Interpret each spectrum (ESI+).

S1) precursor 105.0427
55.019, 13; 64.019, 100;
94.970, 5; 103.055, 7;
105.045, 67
Ion formula probably C6H5N2+. It comes off at 583 s.
Fragment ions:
  105.045 = C6H5N2+ (precursor)
  64.019 = C4H2N+ (loss of C2H3N)

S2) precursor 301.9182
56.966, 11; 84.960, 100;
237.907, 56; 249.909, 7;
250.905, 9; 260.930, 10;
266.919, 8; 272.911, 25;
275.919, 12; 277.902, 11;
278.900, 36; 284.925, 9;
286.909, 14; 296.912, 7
Likely inorganic or metal-containing ion. It comes off at 746 s.

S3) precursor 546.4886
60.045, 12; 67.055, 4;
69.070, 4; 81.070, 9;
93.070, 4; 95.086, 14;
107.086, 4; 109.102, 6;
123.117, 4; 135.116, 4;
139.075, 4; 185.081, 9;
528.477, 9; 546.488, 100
Ion formula probably C35H64NO3+. It comes off at 528 s.
Fragment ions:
  546.488 = C35H64NO3+ (precursor)
  528.477 = C35H62NO2+ (loss of H2O)
  139.075 = C8H11O2+
  135.116 = C10H15+
  123.117 = C9H15+
  109.102 = C8H13+
  107.086 = C8H11+
  95.086 = C7H11+
  93.070 = C7H9+
  81.070 = C6H9+
  69.070 = C5H9+
  67.055 = C5H7+
  60.045 = C2H6NO+

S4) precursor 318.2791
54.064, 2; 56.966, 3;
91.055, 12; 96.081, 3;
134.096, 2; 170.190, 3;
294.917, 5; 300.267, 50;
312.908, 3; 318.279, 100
The ion is C21H36NO+. A better scan would help confirm this. It comes off at 330 s.

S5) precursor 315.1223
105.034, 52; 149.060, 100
Likely Diethylene glycol dibenzoate, O=C(OCCOCCOC(=O)c1ccccc1)c1ccccc1 (C18H18O5, [M+H]+). Class: Benzene and substituted derivatives. It comes off at 362 s.
Ranked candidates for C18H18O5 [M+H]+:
  Diethylene glycol dibenzoate, O=C(OCCOCCOC(=O)c1ccccc1)c1ccccc1, p=0.85
  something else, p=0.15
Fragment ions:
  149.060 = C9H9O2+ (*CCOC(=O)c1ccccc1)
  105.034 = C7H5O+ benzoyl

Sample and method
MS platform: Q Exactive Plus
Sample: state: OK; extract: methanol/dichloromethane/ethyl acetate/acetonitrile 1:1:1:1; setting: city: Broken Arrow; method: C18 reverse phase, positive mode, Q Exactive Plus; material: backyard soil
Project: Universtiy of Oklahoma USA soils 2019
Tags: soil, citizen science
Repository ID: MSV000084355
